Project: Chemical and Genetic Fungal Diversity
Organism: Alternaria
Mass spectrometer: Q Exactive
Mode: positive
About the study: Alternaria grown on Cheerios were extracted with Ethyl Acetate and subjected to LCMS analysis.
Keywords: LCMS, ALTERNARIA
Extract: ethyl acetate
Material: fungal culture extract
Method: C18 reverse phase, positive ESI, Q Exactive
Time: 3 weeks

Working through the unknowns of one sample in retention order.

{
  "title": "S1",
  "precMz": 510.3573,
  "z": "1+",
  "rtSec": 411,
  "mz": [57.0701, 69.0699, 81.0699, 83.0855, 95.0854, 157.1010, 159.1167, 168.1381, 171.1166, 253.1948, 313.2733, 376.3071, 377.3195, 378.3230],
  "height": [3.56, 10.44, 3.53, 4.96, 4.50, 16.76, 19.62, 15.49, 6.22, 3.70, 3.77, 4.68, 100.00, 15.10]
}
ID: Ion C32H48NO4+, likely [M+H]+ of C32H47NO4; structure open. Estimated probability 0.84.
Peak formulas, by exact mass: 377.3195 C28H41+; 171.1166 C13H15+; 168.1381 C10H18NO+; 159.1167 C12H15+; 157.1010 C12H13+; 95.0854 C7H11+; 83.0855 C6H11+; 69.0699 C5H9+

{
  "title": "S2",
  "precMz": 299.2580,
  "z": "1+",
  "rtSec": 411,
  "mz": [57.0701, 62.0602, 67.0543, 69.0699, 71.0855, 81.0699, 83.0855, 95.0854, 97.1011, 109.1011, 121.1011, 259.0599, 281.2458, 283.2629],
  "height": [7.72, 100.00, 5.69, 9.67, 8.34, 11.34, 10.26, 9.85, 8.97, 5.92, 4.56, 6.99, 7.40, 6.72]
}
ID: The ion is C18H35O3+. This scan alone may not settle the call. Some main peaks are unassigned, so the spectrum may be mixed.

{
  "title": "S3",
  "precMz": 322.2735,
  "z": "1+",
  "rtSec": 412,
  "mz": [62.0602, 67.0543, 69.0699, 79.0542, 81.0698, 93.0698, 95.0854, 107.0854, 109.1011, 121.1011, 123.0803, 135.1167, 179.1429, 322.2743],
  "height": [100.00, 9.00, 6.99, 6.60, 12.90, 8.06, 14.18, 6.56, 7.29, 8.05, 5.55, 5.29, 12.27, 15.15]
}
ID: Tentatively the lipid NAE 18:3 (C20H35NO2, [M+H]+). Estimated probability 0.96.
Peak formulas, by exact mass: 322.2743 C20H36NO2+ precursor; 179.1429 C12H19O+; 135.1167 C10H15+; 123.0803 C8H11O+; 109.1011 C8H13+; 107.0854 C8H11+; 95.0854 C7H11+; 93.0698 C7H9+; 81.0698 C6H9+; 79.0542 C6H7+; 69.0699 C5H9+; 67.0543 C5H7+; 62.0602 C2H8NO+

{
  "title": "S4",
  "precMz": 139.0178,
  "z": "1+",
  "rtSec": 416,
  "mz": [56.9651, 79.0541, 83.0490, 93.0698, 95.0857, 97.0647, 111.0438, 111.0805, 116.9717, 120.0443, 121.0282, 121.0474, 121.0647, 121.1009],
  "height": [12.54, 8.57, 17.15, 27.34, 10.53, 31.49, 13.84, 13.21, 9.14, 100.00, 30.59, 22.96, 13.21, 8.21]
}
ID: Probably not a sample metabolite as such: calcium adduct ion, CaC4H7N2O+. This scan alone may not settle the call. Estimated probability 0.77.

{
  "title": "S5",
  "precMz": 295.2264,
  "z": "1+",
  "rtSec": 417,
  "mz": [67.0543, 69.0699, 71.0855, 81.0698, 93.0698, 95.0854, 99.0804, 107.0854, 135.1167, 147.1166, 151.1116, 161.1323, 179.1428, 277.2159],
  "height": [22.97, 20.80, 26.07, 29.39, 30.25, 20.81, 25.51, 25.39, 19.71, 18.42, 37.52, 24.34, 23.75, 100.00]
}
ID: Tentatively the lipid FA 18:3;O (C18H30O3, [M+H]+). Estimated probability 0.56.
Peak formulas, by exact mass: 277.2159 C18H29O2+ loss of H2O; 179.1428 C12H19O+; 161.1323 C12H17+; 151.1116 C10H15O+; 147.1166 C11H15+; 135.1167 C10H15+; 107.0854 C8H11+; 99.0804 C6H11O+; 95.0854 C7H11+; 93.0698 C7H9+; 81.0698 C6H9+; 71.0855 C5H11+; 69.0699 C5H9+; 67.0543 C5H7+

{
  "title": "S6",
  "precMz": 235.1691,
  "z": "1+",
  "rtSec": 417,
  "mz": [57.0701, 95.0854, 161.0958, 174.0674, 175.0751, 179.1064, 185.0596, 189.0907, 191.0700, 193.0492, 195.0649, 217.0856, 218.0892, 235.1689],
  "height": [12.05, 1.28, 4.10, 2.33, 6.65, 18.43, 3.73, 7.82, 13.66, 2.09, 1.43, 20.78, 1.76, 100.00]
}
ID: Ion C15H23O2+, likely [M+H]+ of C15H22O2; structure open.

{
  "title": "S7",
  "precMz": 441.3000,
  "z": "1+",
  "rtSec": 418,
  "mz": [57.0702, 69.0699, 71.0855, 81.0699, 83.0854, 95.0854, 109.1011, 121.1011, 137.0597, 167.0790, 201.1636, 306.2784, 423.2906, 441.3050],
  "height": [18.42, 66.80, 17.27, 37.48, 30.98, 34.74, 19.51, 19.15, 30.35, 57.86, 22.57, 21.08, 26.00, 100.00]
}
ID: Losses from the precursor: H2O to 423.2906. Low-mass fragments fit 137.0597 C8H9O2+, 109.1011 C8H13+, 95.0854 C7H11+, 83.0854 C6H11+, 81.0699 C6H9+, 71.0855 C5H11+, 69.0699 C5H9+, 57.0702 C4H9+. No confident formula. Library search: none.

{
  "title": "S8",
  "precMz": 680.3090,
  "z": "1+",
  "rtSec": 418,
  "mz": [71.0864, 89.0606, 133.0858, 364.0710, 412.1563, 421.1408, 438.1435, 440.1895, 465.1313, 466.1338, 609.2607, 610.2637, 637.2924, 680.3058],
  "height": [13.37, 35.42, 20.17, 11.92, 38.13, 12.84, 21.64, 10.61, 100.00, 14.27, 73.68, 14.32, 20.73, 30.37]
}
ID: Low-mass fragments fit 133.0858 C6H13O3+. No confident formula. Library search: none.

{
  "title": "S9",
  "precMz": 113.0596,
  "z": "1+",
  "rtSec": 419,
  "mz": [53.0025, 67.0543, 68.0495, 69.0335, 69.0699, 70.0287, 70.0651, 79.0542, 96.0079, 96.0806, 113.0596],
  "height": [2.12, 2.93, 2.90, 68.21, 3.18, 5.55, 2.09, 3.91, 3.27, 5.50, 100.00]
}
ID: Tentatively (Hydroxyethyl)methacrylate, C=C(C)C(=O)OCCO (C6H10O3, [M+H-H2O]+). Estimated probability 0.67.
Peak formulas, by exact mass: 113.0596 C6H9O2+ precursor; 69.0699 C5H9+ loss of CO2; 69.0335 C4H5O+ loss of C2H4O; 67.0543 C5H7+ loss of CH2O2
Ranked candidates for C6H10O3 [M+H-H2O]+: (Hydroxyethyl)methacrylate, C=C(C)C(=O)OCCO 0.67; none of these 0.33

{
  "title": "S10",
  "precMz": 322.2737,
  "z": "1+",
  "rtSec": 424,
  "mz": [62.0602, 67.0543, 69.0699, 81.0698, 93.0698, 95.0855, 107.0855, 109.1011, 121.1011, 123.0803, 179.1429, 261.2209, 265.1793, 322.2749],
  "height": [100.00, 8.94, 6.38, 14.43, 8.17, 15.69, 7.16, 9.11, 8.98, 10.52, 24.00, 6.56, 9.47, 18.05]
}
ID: Tentatively the lipid NAE 18:3 (C20H35NO2, [M+H]+). Estimated probability 0.95.
Peak formulas, by exact mass: 322.2749 C20H36NO2+ precursor; 261.2209 C18H29O+ loss of C2H7NO; 179.1429 C12H19O+; 123.0803 C8H11O+; 109.1011 C8H13+; 107.0855 C8H11+; 95.0855 C7H11+; 93.0698 C7H9+; 81.0698 C6H9+; 69.0699 C5H9+; 67.0543 C5H7+; 62.0602 C2H8NO+

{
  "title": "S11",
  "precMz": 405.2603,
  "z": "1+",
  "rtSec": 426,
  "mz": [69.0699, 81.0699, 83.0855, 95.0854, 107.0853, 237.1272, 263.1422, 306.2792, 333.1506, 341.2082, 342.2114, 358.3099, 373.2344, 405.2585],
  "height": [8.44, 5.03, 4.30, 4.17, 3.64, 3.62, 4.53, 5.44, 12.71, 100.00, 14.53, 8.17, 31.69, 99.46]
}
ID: Ion C22H38NaO5+, likely [M+Na]+ of C22H38O5; structure open. Estimated probability 0.79.
Peak formulas, by exact mass: 405.2585 C22H38NaO5+ precursor; 373.2344 C21H34NaO4+ loss of CH4O; 95.0854 C7H11+; 83.0855 C6H11+; 81.0699 C6H9+; 69.0699 C5H9+
Ranked candidates for C22H38O5 [M+Na]+: CCCCCC(C=CC1C(OC)CC(=O)C1CCCCCCC(=O)O)OC 0.12; none of these 0.88

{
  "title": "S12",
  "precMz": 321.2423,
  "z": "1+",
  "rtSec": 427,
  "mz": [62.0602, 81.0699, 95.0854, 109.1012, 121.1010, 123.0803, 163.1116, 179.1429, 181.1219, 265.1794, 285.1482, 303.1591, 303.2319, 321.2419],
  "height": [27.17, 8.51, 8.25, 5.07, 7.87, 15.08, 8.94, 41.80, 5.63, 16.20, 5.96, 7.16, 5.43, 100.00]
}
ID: Ion C20H33O3+, likely [M+H]+ of C20H32O3; structure open. Estimated probability 0.80.
Peak formulas, by exact mass: 321.2419 C20H33O3+ precursor; 303.2319 C20H31O2+ loss of H2O; 265.1794 C16H25O3+ loss of C4H8; 181.1219 C11H17O2+; 179.1429 C12H19O+; 163.1116 C11H15O+; 123.0803 C8H11O+; 109.1012 C8H13+; 95.0854 C7H11+; 81.0699 C6H9+

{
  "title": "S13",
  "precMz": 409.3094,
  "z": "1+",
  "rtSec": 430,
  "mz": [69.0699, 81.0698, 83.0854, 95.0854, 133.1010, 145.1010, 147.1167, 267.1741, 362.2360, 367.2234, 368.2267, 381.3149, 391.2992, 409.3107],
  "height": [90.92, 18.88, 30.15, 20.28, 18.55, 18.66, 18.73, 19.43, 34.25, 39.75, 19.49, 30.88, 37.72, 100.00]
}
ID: Tentative composition C28H41O2+. Estimated probability 0.81.
Peak formulas, by exact mass: 409.3107 C28H41O2+ precursor; 391.2992 C28H39O+ loss of H2O; 381.3149 C27H41O+ loss of CO; 267.1741 C19H23O+; 147.1167 C11H15+; 145.1010 C11H13+; 133.1010 C10H13+; 95.0854 C7H11+; 83.0854 C6H11+; 81.0698 C6H9+; 69.0699 C5H9+

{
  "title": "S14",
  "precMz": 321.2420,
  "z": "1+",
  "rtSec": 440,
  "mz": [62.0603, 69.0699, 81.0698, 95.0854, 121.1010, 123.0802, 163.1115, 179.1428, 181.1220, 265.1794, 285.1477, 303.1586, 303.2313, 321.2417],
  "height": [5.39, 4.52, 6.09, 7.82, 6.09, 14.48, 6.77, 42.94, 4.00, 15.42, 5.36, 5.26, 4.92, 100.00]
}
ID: Tentatively the lipid FA 20:4;O (C20H32O3, [M+H]+). Estimated probability 0.51.
Peak formulas, by exact mass: 321.2417 C20H33O3+ precursor; 303.2313 C20H31O2+ loss of H2O; 265.1794 C16H25O3+ loss of C4H8; 181.1220 C11H17O2+; 179.1428 C12H19O+; 163.1115 C11H15O+; 123.0802 C8H11O+; 95.0854 C7H11+; 81.0698 C6H9+; 69.0699 C5H9+

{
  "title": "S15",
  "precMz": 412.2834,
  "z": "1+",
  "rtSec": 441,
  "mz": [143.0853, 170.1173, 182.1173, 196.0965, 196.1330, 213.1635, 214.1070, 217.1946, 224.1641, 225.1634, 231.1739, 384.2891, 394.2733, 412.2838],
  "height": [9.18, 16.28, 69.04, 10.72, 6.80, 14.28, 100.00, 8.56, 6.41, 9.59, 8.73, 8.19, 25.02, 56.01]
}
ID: The ion is C26H38NO3+. Class: Prenol lipids. Estimated probability 0.99.
Peak formulas, by exact mass: 412.2838 C26H38NO3+ precursor; 394.2733 C26H36NO2+ loss of H2O; 384.2891 C25H38NO2+ loss of CO; 231.1739 C16H23O+; 225.1634 C17H21+; 224.1641 C13H22NO2+; 217.1946 C16H25+; 213.1635 C16H21+; 196.1330 C11H18NO2+; 196.0965 C10H14NO3+; 182.1173 C10H16NO2+; 170.1173 C9H16NO2+; 143.0853 C11H11+

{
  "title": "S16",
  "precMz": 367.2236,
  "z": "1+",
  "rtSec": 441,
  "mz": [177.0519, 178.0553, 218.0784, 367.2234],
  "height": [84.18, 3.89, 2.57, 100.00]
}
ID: Tentative composition C22H32NaO3+. Class: Prenol lipids. Estimated probability 0.81.
Peak formulas, by exact mass: 367.2234 C22H32NaO3+ precursor; 177.0519 C8H10NaO3+
Ranked candidates for C22H32O3 [M+Na]+: Tricycloalternarene 4a, COC1CCC(=O)C2=C1OC1(C)CC=C(C(C)CCC=C(C)C)C1C2 0.19; Tricycloalternarene 4b, COC1CCC2=C(CC3C(C(C)CCC=C(C)C)=CCC3(C)O2)C1=O 0.16; none of these 0.65

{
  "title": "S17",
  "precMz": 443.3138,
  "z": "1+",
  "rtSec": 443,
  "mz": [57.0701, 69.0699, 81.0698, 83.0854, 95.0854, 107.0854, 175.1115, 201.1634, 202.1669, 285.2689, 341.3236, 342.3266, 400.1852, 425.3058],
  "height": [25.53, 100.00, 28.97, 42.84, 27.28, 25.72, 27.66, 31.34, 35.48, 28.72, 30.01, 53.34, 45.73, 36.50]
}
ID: Tentative composition C28H43O4+. Estimated probability 0.56.
Peak formulas, by exact mass: 425.3058 C28H41O3+ loss of H2O; 342.3266 C25H42+•; 201.1634 C15H21+; 175.1115 C12H15O+; 107.0854 C8H11+; 95.0854 C7H11+; 83.0854 C6H11+; 81.0698 C6H9+; 69.0699 C5H9+; 57.0701 C4H9+

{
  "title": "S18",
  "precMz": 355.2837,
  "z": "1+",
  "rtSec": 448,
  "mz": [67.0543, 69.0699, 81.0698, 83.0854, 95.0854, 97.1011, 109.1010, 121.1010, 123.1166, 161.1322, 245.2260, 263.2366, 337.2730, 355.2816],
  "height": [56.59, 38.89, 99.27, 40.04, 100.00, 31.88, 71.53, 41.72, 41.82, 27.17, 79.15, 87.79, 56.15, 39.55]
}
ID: Ion C21H39O4+, likely [M+H]+ of C21H38O4; structure open. Estimated probability 0.97.
Peak formulas, by exact mass: 355.2816 C21H39O4+ precursor; 337.2730 C21H37O3+ loss of H2O; 263.2366 C18H31O+ loss of C3H8O3; 245.2260 C18H29+; 161.1322 C12H17+; 123.1166 C9H15+; 109.1010 C8H13+; 97.1011 C7H13+; 95.0854 C7H11+; 83.0854 C6H11+; 81.0698 C6H9+; 69.0699 C5H9+; 67.0543 C5H7+

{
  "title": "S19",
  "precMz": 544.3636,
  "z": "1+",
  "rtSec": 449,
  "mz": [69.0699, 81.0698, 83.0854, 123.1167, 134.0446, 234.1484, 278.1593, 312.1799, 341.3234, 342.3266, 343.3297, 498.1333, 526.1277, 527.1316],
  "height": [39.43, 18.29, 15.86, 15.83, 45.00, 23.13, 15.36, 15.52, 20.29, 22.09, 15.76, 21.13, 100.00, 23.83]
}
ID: Ion C32H50NO6+, likely [M+H]+ of C32H49NO6; structure open. This scan alone may not settle the call. Estimated probability 0.80.
Peak formulas, by exact mass: 342.3266 C25H42+•; 312.1799 C16H26NO5+; 278.1593 C12H24NO6+; 234.1484 C14H20NO2+; 134.0446 C4H8NO4+; 123.1167 C9H15+; 83.0854 C6H11+; 81.0698 C6H9+; 69.0699 C5H9+

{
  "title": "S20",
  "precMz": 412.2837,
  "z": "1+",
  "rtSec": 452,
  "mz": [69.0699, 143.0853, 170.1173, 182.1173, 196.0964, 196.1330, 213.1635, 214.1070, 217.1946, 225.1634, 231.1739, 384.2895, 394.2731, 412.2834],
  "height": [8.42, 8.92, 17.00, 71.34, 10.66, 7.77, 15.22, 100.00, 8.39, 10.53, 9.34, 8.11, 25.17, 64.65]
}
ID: The ion is C26H38NO3+. Class: Prenol lipids. Estimated probability 0.99.
Peak formulas, by exact mass: 412.2834 C26H38NO3+ precursor; 394.2731 C26H36NO2+ loss of H2O; 384.2895 C25H38NO2+ loss of CO; 231.1739 C16H23O+; 225.1634 C17H21+; 217.1946 C16H25+; 213.1635 C16H21+; 196.1330 C11H18NO2+; 196.0964 C10H14NO3+; 182.1173 C10H16NO2+; 170.1173 C9H16NO2+; 143.0853 C11H11+; 69.0699 C5H9+

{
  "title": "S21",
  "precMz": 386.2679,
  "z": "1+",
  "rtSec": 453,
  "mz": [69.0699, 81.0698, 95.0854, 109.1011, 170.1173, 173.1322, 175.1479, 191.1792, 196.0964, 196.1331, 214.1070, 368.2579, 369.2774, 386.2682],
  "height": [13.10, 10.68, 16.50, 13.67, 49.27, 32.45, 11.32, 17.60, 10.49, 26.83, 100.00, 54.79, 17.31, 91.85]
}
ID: Ion C24H36NO3+, likely [M+H]+ of C24H35NO3; structure open. Estimated probability 0.89.
Peak formulas, by exact mass: 386.2682 C24H36NO3+ precursor; 368.2579 C24H34NO2+ loss of H2O; 196.1331 C11H18NO2+; 196.0964 C10H14NO3+; 191.1792 C14H23+; 175.1479 C13H19+; 173.1322 C13H17+; 170.1173 C9H16NO2+; 109.1011 C8H13+; 95.0854 C7H11+; 81.0698 C6H9+; 69.0699 C5H9+

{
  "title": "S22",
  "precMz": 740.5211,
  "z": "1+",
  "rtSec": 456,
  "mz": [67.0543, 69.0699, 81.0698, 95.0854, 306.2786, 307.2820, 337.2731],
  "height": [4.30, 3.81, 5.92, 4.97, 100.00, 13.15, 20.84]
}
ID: Ion C41H75NO8P+, likely [M+H]+ of C41H74NO8P; structure open. Class: Glycerophospholipids. Estimated probability 0.97.
Peak formulas, by exact mass: 337.2731 C21H37O3+; 306.2786 C20H36NO+; 95.0854 C7H11+; 81.0698 C6H9+; 67.0543 C5H7+
Ranked candidates for C41H74NO8P [M+H]+: LNAPE 18:2/N-18:2, CCCCCC=CCC=CCCCCCCCC(=O)NCCOP(=O)(O)OCC(O)COC(=O)CCCCCCCC=CCC=CCCCCC 0.30; none of these 0.70

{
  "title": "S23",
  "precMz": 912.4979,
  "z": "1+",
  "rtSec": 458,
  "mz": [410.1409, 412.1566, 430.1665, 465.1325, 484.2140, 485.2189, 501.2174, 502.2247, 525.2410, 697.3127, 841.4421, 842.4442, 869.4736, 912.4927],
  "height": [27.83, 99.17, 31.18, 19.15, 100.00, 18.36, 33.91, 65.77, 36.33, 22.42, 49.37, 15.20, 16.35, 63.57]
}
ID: No confident formula. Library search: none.

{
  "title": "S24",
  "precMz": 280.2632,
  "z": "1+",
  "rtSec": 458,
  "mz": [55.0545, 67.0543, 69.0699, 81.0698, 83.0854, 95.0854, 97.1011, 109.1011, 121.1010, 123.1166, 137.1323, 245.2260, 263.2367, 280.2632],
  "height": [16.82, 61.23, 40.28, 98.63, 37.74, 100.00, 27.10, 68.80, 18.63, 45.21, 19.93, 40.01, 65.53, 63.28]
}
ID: Tentatively the lipid FA 18:2 amide (C18H33NO, [M+H]+). Estimated probability 0.66.
Peak formulas, by exact mass: 280.2632 C18H34NO+ precursor; 263.2367 C18H31O+ loss of NH3; 245.2260 C18H29+ loss of H2O + NH3; 137.1323 C10H17+; 123.1166 C9H15+; 109.1011 C8H13+; 97.1011 C7H13+; 95.0854 C7H11+; 83.0854 C6H11+; 81.0698 C6H9+; 69.0699 C5H9+; 67.0543 C5H7+; 55.0545 C4H7+

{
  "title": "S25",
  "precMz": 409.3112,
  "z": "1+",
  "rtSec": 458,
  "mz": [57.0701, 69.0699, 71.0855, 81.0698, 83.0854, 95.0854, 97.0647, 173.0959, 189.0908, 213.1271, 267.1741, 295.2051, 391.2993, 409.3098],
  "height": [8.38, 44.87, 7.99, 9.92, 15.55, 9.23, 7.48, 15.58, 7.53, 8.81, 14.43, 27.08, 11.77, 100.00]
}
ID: Tentative composition C28H41O2+. Estimated probability 0.81.
Peak formulas, by exact mass: 409.3098 C28H41O2+ precursor; 391.2993 C28H39O+ loss of H2O; 295.2051 C21H27O+; 267.1741 C19H23O+; 213.1271 C15H17O+; 189.0908 C12H13O2+; 173.0959 C12H13O+; 97.0647 C6H9O+; 95.0854 C7H11+; 83.0854 C6H11+; 81.0698 C6H9+; 71.0855 C5H11+; 69.0699 C5H9+; 57.0701 C4H9+

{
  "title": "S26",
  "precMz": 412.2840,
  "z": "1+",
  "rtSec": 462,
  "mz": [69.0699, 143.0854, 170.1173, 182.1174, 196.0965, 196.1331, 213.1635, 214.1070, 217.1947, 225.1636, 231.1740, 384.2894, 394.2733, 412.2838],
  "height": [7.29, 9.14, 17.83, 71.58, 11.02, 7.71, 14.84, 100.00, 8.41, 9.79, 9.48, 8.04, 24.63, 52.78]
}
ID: The ion is C26H38NO3+. Class: Prenol lipids. Estimated probability 0.99.
Peak formulas, by exact mass: 412.2838 C26H38NO3+ precursor; 394.2733 C26H36NO2+ loss of H2O; 384.2894 C25H38NO2+ loss of CO; 231.1740 C16H23O+; 225.1636 C17H21+; 217.1947 C16H25+; 213.1635 C16H21+; 196.1331 C11H18NO2+; 196.0965 C10H14NO3+; 182.1174 C10H16NO2+; 170.1173 C9H16NO2+; 143.0854 C11H11+; 69.0699 C5H9+

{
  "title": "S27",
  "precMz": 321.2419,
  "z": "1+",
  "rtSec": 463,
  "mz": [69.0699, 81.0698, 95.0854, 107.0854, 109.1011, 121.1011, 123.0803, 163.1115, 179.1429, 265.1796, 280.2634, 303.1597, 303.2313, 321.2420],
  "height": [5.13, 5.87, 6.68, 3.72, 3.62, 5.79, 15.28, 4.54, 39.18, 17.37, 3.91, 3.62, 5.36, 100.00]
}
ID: Tentatively the lipid FA 20:4;O (C20H32O3, [M+H]+). Estimated probability 0.52.
Peak formulas, by exact mass: 321.2420 C20H33O3+ precursor; 303.2313 C20H31O2+ loss of H2O; 265.1796 C16H25O3+ loss of C4H8; 179.1429 C12H19O+; 163.1115 C11H15O+; 123.0803 C8H11O+; 109.1011 C8H13+; 107.0854 C8H11+; 95.0854 C7H11+; 81.0698 C6H9+; 69.0699 C5H9+

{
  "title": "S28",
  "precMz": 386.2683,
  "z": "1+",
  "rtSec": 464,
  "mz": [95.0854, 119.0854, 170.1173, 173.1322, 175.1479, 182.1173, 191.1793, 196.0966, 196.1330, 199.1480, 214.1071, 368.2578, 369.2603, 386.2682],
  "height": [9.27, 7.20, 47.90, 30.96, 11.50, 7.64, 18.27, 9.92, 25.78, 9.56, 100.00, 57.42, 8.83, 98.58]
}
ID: Ion C24H36NO3+, likely [M+H]+ of C24H35NO3; structure open. Estimated probability 0.92.
Peak formulas, by exact mass: 386.2682 C24H36NO3+ precursor; 368.2578 C24H34NO2+ loss of H2O; 199.1480 C15H19+; 196.1330 C11H18NO2+; 196.0966 C10H14NO3+; 191.1793 C14H23+; 182.1173 C10H16NO2+; 175.1479 C13H19+; 173.1322 C13H17+; 170.1173 C9H16NO2+; 119.0854 C9H11+; 95.0854 C7H11+

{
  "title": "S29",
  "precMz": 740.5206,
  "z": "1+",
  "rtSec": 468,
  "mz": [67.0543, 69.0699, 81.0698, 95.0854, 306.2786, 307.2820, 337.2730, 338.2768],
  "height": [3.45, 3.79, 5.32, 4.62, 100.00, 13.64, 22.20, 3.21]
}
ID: Ion C41H75NO8P+, likely [M+H]+ of C41H74NO8P; structure open. Estimated probability 0.96.
Peak formulas, by exact mass: 337.2730 C21H37O3+; 306.2786 C20H36NO+; 95.0854 C7H11+; 81.0698 C6H9+
Ranked candidates for C41H74NO8P [M+H]+: LNAPE 18:2/N-18:2, CCCCCC=CCC=CCCCCCCCC(=O)NCCOP(=O)(O)OCC(O)COC(=O)CCCCCCCC=CCC=CCCCCC 0.30; none of these 0.70
